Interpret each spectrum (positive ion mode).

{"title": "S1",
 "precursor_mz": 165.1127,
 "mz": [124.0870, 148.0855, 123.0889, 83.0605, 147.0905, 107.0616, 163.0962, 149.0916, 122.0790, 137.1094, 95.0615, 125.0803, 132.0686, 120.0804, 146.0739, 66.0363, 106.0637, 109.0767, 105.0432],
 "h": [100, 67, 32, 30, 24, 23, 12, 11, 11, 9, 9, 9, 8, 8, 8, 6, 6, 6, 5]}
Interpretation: The ion is C8H13N4+. This scan alone may not settle the call. Elutes at 12.1 min.

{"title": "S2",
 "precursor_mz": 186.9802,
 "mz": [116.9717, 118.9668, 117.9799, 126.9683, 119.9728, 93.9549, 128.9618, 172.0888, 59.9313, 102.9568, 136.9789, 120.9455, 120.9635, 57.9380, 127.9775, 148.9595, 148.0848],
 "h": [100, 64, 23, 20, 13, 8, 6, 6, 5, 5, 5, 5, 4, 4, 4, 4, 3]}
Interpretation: Reads as inorganic or metal-containing ion. Elutes at 11.0 min.

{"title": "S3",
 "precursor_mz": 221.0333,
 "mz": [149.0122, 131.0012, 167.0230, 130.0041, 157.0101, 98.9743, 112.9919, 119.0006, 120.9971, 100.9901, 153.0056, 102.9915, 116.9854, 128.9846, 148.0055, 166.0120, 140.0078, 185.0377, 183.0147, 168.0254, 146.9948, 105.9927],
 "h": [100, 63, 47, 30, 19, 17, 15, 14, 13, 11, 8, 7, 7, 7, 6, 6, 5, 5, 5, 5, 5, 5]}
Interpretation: Reads as calcium adduct ion (CaC6H13O6+). Elutes at 12.3 min.

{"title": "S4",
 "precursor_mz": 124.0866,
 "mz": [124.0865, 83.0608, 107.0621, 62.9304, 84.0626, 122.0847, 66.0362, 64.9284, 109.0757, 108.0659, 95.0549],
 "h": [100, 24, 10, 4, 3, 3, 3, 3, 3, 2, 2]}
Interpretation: The ion is C6H10N3+. Elutes at 12.1 min.

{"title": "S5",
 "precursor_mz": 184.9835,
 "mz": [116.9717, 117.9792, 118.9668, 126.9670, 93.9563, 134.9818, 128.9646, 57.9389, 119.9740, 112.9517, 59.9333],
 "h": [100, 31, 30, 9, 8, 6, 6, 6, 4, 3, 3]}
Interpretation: Reads as inorganic or metal-containing ion. Elutes at 11.0 min.

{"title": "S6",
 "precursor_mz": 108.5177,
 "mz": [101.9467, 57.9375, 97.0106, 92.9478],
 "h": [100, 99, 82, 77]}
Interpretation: Reads as inorganic or metal-containing ion. Elutes at 12.2 min.

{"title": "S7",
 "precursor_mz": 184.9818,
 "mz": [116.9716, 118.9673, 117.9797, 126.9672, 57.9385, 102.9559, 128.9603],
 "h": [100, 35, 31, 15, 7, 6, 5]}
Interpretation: Reads as inorganic or metal-containing ion. Elutes at 11.6 min.

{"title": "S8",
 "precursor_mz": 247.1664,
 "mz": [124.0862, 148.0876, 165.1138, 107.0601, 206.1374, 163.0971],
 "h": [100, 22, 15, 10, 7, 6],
 "ion": ["C6H10N3+", "C8H10N3+ (C4H9N3 lost)", "C8H13N4+ (C4H6N2 lost)", "C6H7N2+", "", "C8H11N4+ (C4H8N2 lost)"]}
Interpretation: Ion formula probably C12H19N6+. Elutes at 12.2 min.

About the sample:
Source given for the study: food metagenome
MS platform: maXis
Time: day 2 of fermentation
Material: supernatant from fermenting juice
Strain: apple variety Fuji
Method: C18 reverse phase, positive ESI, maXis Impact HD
Extract: methanol
Latitude and longitude as deposited: 33.07 N, 116.59 W
Dataset: GFOP - Food - Plate1-26;28
MassIVE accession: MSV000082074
